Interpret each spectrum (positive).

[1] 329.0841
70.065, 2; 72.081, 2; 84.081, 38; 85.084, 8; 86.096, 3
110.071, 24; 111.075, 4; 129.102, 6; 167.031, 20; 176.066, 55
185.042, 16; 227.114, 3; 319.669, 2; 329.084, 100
Neutral losses: C6H10O5 to 167.031. Small ions: 110.071 C5H8N3+, 86.096 C5H12N+, 84.081 C5H10N+. Often a marker: 110.071 (histidine immonium), 84.081 (lysine or pipecolate immonium); isomers are possible. Candidate ion formulas, none certain: C10H13N6O7+ 0.13. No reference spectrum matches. Elutes at 0.5 min.

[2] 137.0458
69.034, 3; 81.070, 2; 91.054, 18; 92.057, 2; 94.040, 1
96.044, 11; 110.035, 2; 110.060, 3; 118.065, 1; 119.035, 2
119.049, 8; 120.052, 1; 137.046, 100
C5H5N4O+; most likely C5H4N4O as [M+H]+. No structure assigned. Elutes at 0.8 min.

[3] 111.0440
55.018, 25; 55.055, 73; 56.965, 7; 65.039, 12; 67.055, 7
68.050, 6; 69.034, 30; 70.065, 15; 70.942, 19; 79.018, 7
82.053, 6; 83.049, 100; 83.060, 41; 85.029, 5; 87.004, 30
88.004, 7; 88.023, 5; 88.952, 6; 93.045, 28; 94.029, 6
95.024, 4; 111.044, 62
Neutral losses: CO to 83.049, C2H2O to 69.034, CH2O2 to 65.039. Small ions: 83.049 C5H7O+, 79.018 C5H3O+, 69.034 C4H5O+, 67.055 C5H7+, 65.039 C5H5+, 55.055 C4H7+, 55.018 C3H3O+. No formula scored well. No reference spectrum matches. Elutes at 0.7 min.

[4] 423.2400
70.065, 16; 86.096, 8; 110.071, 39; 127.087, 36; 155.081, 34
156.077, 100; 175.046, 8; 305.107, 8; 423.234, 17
Small ions: 156.077 C6H10N3O2+, 155.081 C7H11N2O2+, 127.087 C6H11N2O+, 110.071 C5H8N3+, 86.096 C5H12N+, 70.065 C4H8N+. Often a marker: 110.071 (histidine immonium), 70.065 (proline immonium); isomers are possible. No formula scored well. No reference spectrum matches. Elutes at 0.6 min.

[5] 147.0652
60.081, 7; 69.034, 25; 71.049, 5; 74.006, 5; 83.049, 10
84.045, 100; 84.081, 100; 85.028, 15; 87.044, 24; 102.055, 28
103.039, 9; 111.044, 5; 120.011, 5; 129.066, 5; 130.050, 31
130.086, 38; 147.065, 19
Neutral losses: C2H4O2 to 87.044, CH2O2 + H2O to 83.049. Small ions: 103.039 C4H7O3+, 102.055 C4H8NO2+, 87.044 C4H7O2+, 85.028 C4H5O2+, 84.081 C5H10N+, 84.045 C4H6NO+, 83.049 C5H7O+, 69.034 C4H5O+. Often a marker: 84.081 (lysine or pipecolate immonium), 84.045 (glutamate or glutamine fragment); isomers are possible. No formula scored well. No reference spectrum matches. Elutes at 0.4 min.

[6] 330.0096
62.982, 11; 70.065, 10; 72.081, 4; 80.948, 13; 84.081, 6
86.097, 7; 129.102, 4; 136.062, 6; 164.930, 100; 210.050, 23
Small ions: 86.097 C5H12N+, 84.081 C5H10N+, 70.065 C4H8N+. Candidate ion formulas, none certain: C14H11Cl2FNO3+ 0.20. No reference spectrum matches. Elutes at 0.7 min.

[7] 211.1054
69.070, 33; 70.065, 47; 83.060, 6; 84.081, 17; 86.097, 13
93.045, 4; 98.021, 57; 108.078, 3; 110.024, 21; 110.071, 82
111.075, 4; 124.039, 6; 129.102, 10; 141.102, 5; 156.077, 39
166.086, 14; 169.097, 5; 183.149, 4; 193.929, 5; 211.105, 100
Ion formula C8H16N2NaO3+; adduct and structure open. Another ion of the same compound would help confirm this. Confidence 0.95. Elutes at 0.8 min.
Fragment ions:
- 69.070 = C5H9+
- 70.065 = C4H8N+
- 83.060 = C4H7N2+
- 84.081 = C5H10N+
- 86.097 = C5H12N+
- 93.045 = C5H5N2+
- 98.021 = C2H5NNaO2+
- 108.078 = C5H11NNa+
- 110.024 = C5H4NO2+
- 124.039 = C6H6NO2+
- 129.102 = C6H13N2O+
- 141.102 = C7H13N2O+
- 169.097 = C8H13N2O2+
- 211.105 = precursor

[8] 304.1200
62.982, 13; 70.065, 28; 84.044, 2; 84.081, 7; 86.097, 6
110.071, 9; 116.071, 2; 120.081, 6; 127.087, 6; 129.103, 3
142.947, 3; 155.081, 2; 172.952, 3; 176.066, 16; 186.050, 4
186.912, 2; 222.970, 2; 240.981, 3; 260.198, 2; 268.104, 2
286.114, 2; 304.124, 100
Small ions: 120.081 C8H10N+, 116.071 C5H10NO2+, 110.071 C5H8N3+, 86.097 C5H12N+, 84.081 C5H10N+, 84.044 C4H6NO+, 70.065 C4H8N+. Often a marker: 120.081 (phenylalanine immonium), 110.071 (histidine immonium), 86.097 (leucine or isoleucine immonium); isomers are possible. No formula scored well. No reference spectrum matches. Elutes at 0.9 min.

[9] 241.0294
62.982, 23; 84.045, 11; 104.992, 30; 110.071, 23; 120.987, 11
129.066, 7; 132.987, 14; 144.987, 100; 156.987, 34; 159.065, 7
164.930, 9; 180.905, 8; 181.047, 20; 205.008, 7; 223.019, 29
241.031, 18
Neutral losses: H2O to 223.019. Small ions: 84.045 C4H6NO+. No formula scored well. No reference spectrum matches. Elutes at 0.4 min.

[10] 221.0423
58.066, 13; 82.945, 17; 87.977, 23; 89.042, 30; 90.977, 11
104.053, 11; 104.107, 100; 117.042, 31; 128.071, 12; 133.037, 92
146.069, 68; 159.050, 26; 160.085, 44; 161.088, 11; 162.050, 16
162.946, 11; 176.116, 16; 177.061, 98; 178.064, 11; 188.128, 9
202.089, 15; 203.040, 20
Small ions: 58.066 C3H8N+. No formula scored well. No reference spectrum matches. Elutes at 0.3 min.

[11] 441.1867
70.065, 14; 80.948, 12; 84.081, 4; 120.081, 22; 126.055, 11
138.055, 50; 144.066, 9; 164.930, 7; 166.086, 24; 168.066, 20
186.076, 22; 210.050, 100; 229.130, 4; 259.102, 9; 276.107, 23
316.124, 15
C20H29N2O9+; most likely C20H28N2O9 as [M+H]+. No structure assigned. This scan alone may not settle the call. Confidence 0.87. Elutes at 0.7 min.
Fragment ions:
- 70.065 = C4H8N+
- 84.081 = C5H10N+
- 120.081 = C8H10N+
- 126.055 = C6H8NO2+
- 138.055 = C7H8NO2+
- 144.066 = C6H10NO3+
- 166.086 = C9H12NO2+
- 168.066 = C8H10NO3+
- 186.076 = C8H12NO4+
- 259.102 = C8H19O9+
- 276.107 = C11H18NO7+

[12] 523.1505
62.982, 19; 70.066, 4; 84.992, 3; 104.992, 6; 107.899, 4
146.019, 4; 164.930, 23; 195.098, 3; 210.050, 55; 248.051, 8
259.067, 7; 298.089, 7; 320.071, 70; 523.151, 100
Neutral losses: C8H13NO5 to 320.071. Small ions: 70.066 C4H8N+. No formula scored well. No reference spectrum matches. Elutes at 0.7 min.

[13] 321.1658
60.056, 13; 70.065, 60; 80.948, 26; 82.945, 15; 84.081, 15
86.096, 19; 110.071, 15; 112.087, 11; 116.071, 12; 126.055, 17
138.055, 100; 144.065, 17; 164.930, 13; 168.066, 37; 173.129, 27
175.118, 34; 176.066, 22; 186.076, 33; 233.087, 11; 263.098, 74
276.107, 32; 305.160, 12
Neutral losses: C2H7N to 276.107. Small ions: 173.129 C8H17N2O2+, 144.065 C6H10NO3+, 126.055 C6H8NO2+, 116.071 C5H10NO2+, 112.087 C5H10N3+, 110.071 C5H8N3+, 86.096 C5H12N+, 84.081 C5H10N+, 70.065 C4H8N+. Often a marker: 110.071 (histidine immonium), 86.096 (leucine or isoleucine immonium), 70.065 (proline immonium); isomers are possible. No formula scored well. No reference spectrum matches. Elutes at 0.7 min.

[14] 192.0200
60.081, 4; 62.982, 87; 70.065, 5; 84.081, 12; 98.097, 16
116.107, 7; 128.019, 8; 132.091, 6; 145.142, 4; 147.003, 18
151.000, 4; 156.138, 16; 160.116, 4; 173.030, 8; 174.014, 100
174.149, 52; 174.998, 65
No formula scored well. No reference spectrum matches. Elutes at 0.4 min.

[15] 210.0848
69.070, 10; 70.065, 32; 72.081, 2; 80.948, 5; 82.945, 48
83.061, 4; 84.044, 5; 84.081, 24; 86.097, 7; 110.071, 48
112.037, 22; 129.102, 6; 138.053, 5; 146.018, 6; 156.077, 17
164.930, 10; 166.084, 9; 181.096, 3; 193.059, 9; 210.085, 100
Tentative composition C7H13N3NaO3+. Another ion of the same compound would help confirm this. Confidence 0.69. Elutes at 0.4 min.
Fragment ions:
- 69.070 = C5H9+
- 70.065 = C4H8N+
- 72.081 = C4H10N+
- 83.061 = C4H7N2+
- 84.044 = C4H6NO+
- 84.081 = C5H10N+
- 86.097 = C5H12N+
- 110.071 = C5H8N3+
- 112.037 = C3H7NNaO2+
- 129.102 = C6H13N2O+
- 138.053 = C5H9NNaO2+
- 156.077 = C6H10N3O2+
- 193.059 = C7H10N2NaO3+
- 210.085 = precursor

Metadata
Source given for the study: food fermentation metagenome
Instrument: Q Exactive
Preparation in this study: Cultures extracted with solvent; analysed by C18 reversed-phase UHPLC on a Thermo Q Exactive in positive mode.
Method: C18 RP-UHPLC positive, Q Exactive
Project: cheese cultures - Jan 2018
MassIVE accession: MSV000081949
